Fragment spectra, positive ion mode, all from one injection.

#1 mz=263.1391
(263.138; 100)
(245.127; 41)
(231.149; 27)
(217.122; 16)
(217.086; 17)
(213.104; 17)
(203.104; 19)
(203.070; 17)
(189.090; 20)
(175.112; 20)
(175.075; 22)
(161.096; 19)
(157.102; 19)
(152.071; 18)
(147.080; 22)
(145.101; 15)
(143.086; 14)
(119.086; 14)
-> Tentative composition C14H19N2O3+. A better scan would help confirm this. It comes off at 202 s.
Annotated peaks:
- 119.086 = C9H11+
- 143.086 = C11H11+
- 145.101 = C11H13+
- 147.080 = C10H11O+
- 152.071 = C8H10NO2+
- 157.102 = C12H13+
- 161.096 = C11H13O+
- 175.075 = C11H11O2+ (loss of C3H8N2O)
- 175.112 = C12H15O+ (loss of C2H4N2O2)
- 203.070 = C12H11O3+ (loss of C2H8N2)
- 217.086 = C13H13O3+ (loss of CH6N2)
- 263.138 = C14H19N2O3+ precursor

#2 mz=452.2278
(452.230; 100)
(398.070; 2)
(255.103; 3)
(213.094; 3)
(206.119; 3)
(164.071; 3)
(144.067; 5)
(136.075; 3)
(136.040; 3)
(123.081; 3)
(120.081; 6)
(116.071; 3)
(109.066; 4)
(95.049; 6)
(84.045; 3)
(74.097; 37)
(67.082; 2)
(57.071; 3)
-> Tentative composition C23H34NO8+. It comes off at 203 s.
Ranked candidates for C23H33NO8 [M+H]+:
- CCC(C)NC(Cc1ccc(OC(=O)C(C)C)c(OC(=O)C(C)C)c1)(OC(C)=O)C(=O)O, p=6%
- CCC(C)NC(Cc1ccc(OC(C)=O)c(OC(C)=O)c1)(OC(=O)CC(C)(C)C)C(=O)O, p=5%
- not listed, p=89%
Annotated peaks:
- 57.071 = C4H9+
- 74.097 = C4H12N+
- 84.045 = C4H6NO+
- 95.049 = C6H7O+
- 109.066 = C7H9O+
- 116.071 = C5H10NO2+
- 120.081 = C8H10N+
- 123.081 = C8H11O+
- 136.040 = C7H6NO2+
- 136.075 = C8H10NO+
- 144.067 = C6H10NO3+
- 164.071 = C9H10NO2+
- 206.119 = C12H16NO2+
- 452.230 = C23H34NO8+ precursor

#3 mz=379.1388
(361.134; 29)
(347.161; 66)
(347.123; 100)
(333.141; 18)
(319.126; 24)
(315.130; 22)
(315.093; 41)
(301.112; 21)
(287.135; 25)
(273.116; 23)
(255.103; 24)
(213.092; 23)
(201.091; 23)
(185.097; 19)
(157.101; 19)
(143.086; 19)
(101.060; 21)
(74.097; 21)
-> Tentative composition C19H23O8+. It comes off at 203 s.

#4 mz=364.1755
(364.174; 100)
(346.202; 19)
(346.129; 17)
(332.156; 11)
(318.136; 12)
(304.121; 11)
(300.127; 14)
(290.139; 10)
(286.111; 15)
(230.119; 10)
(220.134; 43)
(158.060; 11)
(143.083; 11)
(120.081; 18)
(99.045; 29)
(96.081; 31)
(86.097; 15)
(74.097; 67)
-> Formula candidates: C19H26NO6+ (56% of fragment height). If right, neutral C19H25NO6, [M+H]+. If C19H26NO6+: main product ions: 290.139 C16H20NO4+, 230.119 C14H16NO2+, 220.134 C13H18NO2+, 158.060 C10H8NO+, 120.081 C8H10N+, 99.045 C5H7O2+, 96.081 C6H10N+, 86.097 C5H12N+, 74.097 C4H12N+. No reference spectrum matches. It comes off at 204 s.

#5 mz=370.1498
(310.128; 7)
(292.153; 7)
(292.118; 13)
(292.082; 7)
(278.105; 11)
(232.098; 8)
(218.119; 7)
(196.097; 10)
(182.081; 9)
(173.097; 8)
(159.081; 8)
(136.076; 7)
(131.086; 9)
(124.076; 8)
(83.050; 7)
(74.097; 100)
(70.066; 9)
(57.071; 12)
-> Tentative composition C17H24NO8+. It comes off at 205 s.
Annotated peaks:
- 57.071 = C4H9+
- 70.066 = C4H8N+
- 74.097 = C4H12N+
- 83.050 = C5H7O+
- 124.076 = C7H10NO+
- 131.086 = C10H11+
- 136.076 = C8H10NO+
- 159.081 = C11H11O+
- 173.097 = C12H13O+
- 182.081 = C9H12NO3+
- 196.097 = C10H14NO3+
- 218.119 = C13H16NO2+
- 232.098 = C13H14NO3+
- 292.082 = C14H14NO6+ (loss of C3H10O2)
- 292.118 = C15H18NO5+ (loss of C2H6O3)
- 310.128 = C15H20NO6+ (loss of C2H4O2)

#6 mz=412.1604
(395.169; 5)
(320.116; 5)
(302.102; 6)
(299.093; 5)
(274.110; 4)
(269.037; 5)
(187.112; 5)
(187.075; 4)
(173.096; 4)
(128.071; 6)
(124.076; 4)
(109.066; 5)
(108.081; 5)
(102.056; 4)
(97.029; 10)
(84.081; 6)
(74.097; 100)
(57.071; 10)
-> Tentative composition C19H26NO9+. It comes off at 206 s.
Annotated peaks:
- 57.071 = C4H9+
- 74.097 = C4H12N+
- 84.081 = C5H10N+
- 97.029 = C5H5O2+
- 102.056 = C4H8NO2+
- 108.081 = C7H10N+
- 109.066 = C7H9O+
- 124.076 = C7H10NO+
- 128.071 = C6H10NO2+
- 173.096 = C12H13O+
- 187.075 = C12H11O2+
- 187.112 = C13H15O+
- 302.102 = C16H16NO5+

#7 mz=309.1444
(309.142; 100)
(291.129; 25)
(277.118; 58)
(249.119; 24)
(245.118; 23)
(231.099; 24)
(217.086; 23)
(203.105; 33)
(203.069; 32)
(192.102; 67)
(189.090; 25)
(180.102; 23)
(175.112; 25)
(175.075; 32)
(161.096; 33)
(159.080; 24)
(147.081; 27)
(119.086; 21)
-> Mass differences fit CH4O to 277.118, C5H7NO3 to 180.102. Small ions: 159.080 C11H11O+, 119.086 C9H11+. No formula scored well. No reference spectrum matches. It comes off at 206 s.

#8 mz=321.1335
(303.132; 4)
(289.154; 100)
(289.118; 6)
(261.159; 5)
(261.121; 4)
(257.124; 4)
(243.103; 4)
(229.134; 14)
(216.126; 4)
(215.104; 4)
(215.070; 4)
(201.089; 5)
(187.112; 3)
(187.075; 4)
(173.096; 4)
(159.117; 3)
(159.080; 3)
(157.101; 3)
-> Ion C17H21O6+, likely [M+H]+ of C17H20O6; structure open. Much of the strong signal is not assigned to this ion. It comes off at 207 s.

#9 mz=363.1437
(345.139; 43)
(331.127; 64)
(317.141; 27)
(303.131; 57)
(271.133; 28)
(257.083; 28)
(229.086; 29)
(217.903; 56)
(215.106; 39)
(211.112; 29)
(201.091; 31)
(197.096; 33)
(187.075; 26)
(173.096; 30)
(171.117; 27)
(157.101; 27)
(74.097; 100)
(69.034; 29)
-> Mass differences fit C6H10O5 to 201.091. Small ions: 171.117 C13H15+, 74.097 C4H12N+, 69.034 C4H5O+. No formula scored well. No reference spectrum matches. It comes off at 207 s.

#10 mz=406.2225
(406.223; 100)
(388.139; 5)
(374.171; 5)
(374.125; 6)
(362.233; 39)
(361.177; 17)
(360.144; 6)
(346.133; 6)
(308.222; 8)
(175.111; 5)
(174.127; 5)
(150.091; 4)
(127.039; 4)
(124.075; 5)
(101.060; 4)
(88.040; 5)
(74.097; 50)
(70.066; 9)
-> Mass differences fit CO2 to 362.233. Small ions: 127.039 C6H7O3+, 101.060 C5H9O2+, 88.040 C3H6NO2+, 74.097 C4H12N+, 70.066 C4H8N+. Possible markers: 70.066 (proline immonium). No formula scored well. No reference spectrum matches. It comes off at 209 s.

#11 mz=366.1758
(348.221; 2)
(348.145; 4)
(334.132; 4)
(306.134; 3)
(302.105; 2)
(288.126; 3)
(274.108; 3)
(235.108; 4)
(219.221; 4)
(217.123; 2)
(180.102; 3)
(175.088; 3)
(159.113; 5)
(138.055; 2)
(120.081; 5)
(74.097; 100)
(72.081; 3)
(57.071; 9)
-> Small ions: 120.081 C8H10N+, 74.097 C4H12N+. Formula candidates: C15H28NO9+ (48% of fragment height). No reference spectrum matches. It comes off at 209 s.

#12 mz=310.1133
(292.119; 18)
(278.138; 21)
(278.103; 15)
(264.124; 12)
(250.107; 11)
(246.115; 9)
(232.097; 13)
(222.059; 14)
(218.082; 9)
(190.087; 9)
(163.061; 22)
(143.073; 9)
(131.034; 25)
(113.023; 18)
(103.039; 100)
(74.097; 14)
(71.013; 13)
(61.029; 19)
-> Tentative composition C11H20NO9+. It comes off at 210 s.
Annotated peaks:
- 61.029 = C2H5O2+
- 71.013 = C3H3O2+
- 103.039 = C4H7O3+
- 113.023 = C5H5O3+
- 131.034 = C5H7O4+
- 163.061 = C6H11O5+

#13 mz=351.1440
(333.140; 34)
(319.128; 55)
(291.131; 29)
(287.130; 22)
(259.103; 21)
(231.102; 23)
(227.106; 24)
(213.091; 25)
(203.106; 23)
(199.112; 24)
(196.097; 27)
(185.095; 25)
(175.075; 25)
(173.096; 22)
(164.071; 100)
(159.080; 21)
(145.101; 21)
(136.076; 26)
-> Mass differences fit CH2O2 + H2O to 287.130. Small ions: 145.101 C11H13+, 136.076 C8H10NO+. Possible markers: 136.076 (tyrosine immonium). No formula scored well. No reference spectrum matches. It comes off at 210 s.

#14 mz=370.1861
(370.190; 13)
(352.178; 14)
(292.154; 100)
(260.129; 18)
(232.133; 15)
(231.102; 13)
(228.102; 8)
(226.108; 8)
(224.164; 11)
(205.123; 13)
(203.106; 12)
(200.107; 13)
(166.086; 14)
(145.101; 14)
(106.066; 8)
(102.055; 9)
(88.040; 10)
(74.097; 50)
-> Ion C18H28NO7+, likely [M+H]+ of C18H27NO7; structure open. It comes off at 210 s.
Annotated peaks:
- 74.097 = C4H12N+
- 88.040 = C3H6NO2+
- 102.055 = C4H8NO2+
- 106.066 = C7H8N+
- 145.101 = C11H13+
- 166.086 = C9H12NO2+
- 200.107 = C13H14NO+
- 203.106 = C13H15O2+
- 205.123 = C13H17O2+
- 224.164 = C13H22NO2+
- 226.108 = C11H16NO4+
- 232.133 = C14H18NO2+
- 260.129 = C15H18NO3+
- 292.154 = C16H22NO4+ (loss of C2H6O3)
- 370.190 = C18H28NO7+ precursor

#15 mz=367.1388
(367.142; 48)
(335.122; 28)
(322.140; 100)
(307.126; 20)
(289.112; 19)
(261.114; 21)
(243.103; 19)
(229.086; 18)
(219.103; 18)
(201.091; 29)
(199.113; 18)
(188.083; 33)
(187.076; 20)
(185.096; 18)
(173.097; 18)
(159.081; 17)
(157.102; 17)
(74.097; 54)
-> Ion C18H23O8+, likely [M+H]+ of C18H22O8; structure open. It comes off at 210 s.
Annotated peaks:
- 157.102 = C12H13+
- 159.081 = C11H11O+
- 173.097 = C12H13O+
- 185.096 = C13H13O+
- 187.076 = C12H11O2+
- 188.083 = C12H12O2+•
- 199.113 = C14H15O+
- 201.091 = C13H13O2+
- 229.086 = C14H13O3+
- 367.142 = C18H23O8+ precursor

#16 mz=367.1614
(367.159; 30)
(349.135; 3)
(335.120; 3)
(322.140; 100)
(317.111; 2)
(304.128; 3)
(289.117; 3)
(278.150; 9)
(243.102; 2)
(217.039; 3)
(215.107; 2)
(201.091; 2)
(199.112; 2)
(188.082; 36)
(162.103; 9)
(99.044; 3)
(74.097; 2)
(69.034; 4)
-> Tentative composition C16H23N4O6+. It comes off at 212 s.
Annotated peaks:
- 162.103 = C9H12N3+
- 188.082 = C10H10N3O+
- 278.150 = C14H20N3O3+ (loss of C2H3NO3)
- 322.140 = C15H20N3O5+ (loss of CH3NO)
- 367.159 = C16H23N4O6+ precursor

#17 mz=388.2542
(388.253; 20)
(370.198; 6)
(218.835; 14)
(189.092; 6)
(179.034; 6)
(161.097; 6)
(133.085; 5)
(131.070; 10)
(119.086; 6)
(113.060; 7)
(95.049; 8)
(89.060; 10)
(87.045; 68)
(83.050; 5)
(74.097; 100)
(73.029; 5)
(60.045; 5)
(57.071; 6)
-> Tentative composition C16H38NO9+. It comes off at 212 s.
Annotated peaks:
- 57.071 = C4H9+
- 73.029 = C3H5O2+
- 83.050 = C5H7O+
- 87.045 = C4H7O2+
- 89.060 = C4H9O2+
- 95.049 = C6H7O+
- 113.060 = C6H9O2+
- 119.086 = C9H11+
- 131.070 = C6H11O3+
- 133.085 = C6H13O3+
- 161.097 = C11H13O+
- 189.092 = C12H13O2+
- 388.253 = C16H38NO9+ precursor

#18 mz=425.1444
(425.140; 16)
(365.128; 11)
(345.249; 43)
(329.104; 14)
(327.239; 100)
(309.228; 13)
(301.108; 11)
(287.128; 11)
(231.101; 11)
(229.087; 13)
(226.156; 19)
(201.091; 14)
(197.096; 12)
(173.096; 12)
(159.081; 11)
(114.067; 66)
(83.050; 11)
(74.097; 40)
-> Tentative composition C20H25O10+. It comes off at 212 s.

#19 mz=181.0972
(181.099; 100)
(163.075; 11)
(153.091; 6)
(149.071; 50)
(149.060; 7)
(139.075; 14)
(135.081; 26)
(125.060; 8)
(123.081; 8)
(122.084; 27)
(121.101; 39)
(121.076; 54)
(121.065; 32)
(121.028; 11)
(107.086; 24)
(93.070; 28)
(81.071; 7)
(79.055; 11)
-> Mass differences fit CH4O to 149.071, C2H4O2 to 121.076. Formula candidates: C9H13N2O2+ (87% of fragment height). If C9H13N2O2+: assigned ions: 149.071 C8H9N2O+, 139.075 C8H11O2+, 125.060 C7H9O2+, 123.081 C8H11O+, 121.076 C7H9N2+, 121.065 C8H9O+, 121.028 C7H5O2+, 107.086 C8H11+, 93.070 C7H9+, 81.071 C6H9+, 79.055 C6H7+. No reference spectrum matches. It comes off at 212 s.

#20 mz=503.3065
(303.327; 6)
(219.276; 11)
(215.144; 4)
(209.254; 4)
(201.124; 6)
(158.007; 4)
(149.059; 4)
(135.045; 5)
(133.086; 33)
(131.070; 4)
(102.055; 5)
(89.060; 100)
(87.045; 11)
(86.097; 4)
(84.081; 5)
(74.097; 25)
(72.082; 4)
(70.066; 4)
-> Tentatively undecaethylene glycol, OCCOCCOCCOCCOCCOCCOCCOCCOCCOCCOCCO (C22H46O12, [M+H]+). This ion alone may not settle the call. It comes off at 214 s.
Annotated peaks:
- 87.045 = C4H7O2+
- 89.060 = C4H9O2+
- 133.086 = C6H13O3+
- 135.045 = C8H7O2+
- 215.144 = C15H19O+

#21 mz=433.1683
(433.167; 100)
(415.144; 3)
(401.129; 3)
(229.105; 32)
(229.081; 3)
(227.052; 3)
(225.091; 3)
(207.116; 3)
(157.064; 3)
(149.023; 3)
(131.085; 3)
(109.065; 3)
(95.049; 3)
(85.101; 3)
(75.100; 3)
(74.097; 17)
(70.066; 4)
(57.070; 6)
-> Small ions: 131.085 C10H11+, 109.065 C7H9O+, 95.049 C6H7O+, 85.101 C6H13+, 70.066 C4H8N+, 57.070 C4H9+. No formula scored well. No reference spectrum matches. It comes off at 214 s.

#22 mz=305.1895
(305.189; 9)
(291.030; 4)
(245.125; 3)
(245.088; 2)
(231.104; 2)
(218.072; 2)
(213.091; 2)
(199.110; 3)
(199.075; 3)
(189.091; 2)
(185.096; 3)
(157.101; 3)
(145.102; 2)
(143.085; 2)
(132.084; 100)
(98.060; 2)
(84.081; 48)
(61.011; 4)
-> Small ions: 84.081 C5H10N+. Possible markers: 84.081 (lysine or pipecolate immonium). Formula candidates: C14H29N2O3S+ (44% of fragment height). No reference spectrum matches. It comes off at 214 s.

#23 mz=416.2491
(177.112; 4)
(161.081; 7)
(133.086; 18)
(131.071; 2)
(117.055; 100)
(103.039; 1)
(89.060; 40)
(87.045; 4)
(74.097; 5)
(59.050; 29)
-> [M+NH4]+ of C17H34O10, probably COC(=O)COCCOCCOCCOCCOCCOCCOCCO. Likely class: Carboxylic acids and derivatives. It comes off at 215 s.
Ranked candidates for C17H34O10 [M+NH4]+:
- COC(=O)COCCOCCOCCOCCOCCOCCOCCO, p=70%
- O=C(O)CCOCCOCCOCCOCCOCCOCCOCCO, p=4%
- not listed, p=26%
Annotated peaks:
- 59.050 = C3H7O+
- 89.060 = C4H9O2+
- 117.055 = C5H9O3+
- 133.086 = C6H13O3+
- 161.081 = C7H13O4+
- 177.112 = C8H17O4+

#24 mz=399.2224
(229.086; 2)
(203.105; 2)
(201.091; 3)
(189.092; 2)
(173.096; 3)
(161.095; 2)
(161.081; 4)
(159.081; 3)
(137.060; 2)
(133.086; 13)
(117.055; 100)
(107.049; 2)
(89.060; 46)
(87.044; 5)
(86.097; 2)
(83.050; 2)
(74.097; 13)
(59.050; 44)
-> [M+H]+ of C17H34O10; a weak lead is COC(=O)COCCOCCOCCOCCOCCOCCOCCO or something close to it. It comes off at 215 s.
Ranked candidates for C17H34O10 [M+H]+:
- COC(=O)COCCOCCOCCOCCOCCOCCOCCO, p=37%
- O=C(O)CCOCCOCCOCCOCCOCCOCCOCCO, p=8%
- not listed, p=55%
Annotated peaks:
- 59.050 = C3H7O+
- 87.044 = C4H7O2+
- 89.060 = C4H9O2+
- 117.055 = C5H9O3+
- 133.086 = C6H13O3+

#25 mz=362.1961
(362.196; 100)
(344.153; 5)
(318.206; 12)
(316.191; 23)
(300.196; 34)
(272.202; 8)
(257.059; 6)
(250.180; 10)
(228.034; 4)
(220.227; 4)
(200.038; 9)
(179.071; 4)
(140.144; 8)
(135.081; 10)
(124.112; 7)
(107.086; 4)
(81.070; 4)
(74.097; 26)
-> Ion C20H28NO5+, likely [M+H]+ of C20H27NO5; structure open. It comes off at 216 s.
Annotated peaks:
- 74.097 = C4H12N+
- 81.070 = C6H9+
- 107.086 = C8H11+
- 124.112 = C8H14N+
- 135.081 = C9H11O+
- 140.144 = C9H18N+
- 179.071 = C10H11O3+
- 250.180 = C15H24NO2+
- 272.202 = C18H26NO+ (loss of C2H2O4)
- 300.196 = C19H26NO2+ (loss of CH2O3)
- 316.191 = C19H26NO3+ (loss of CH2O2)
- 318.206 = C19H28NO3+ (loss of CO2)
- 362.196 = C20H28NO5+ precursor

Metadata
Source given for the study: environmental samples
MS platform: Q Exactive HF
Preparation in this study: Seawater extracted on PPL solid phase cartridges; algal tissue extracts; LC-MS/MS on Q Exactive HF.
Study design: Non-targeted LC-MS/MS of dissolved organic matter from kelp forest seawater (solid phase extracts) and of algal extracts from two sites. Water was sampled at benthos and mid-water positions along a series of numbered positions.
Water position: Benthos
Extract: PPL solid phase extraction
Setting: kelp forest site 1
Material: seawater dissolved organic matter
Dataset: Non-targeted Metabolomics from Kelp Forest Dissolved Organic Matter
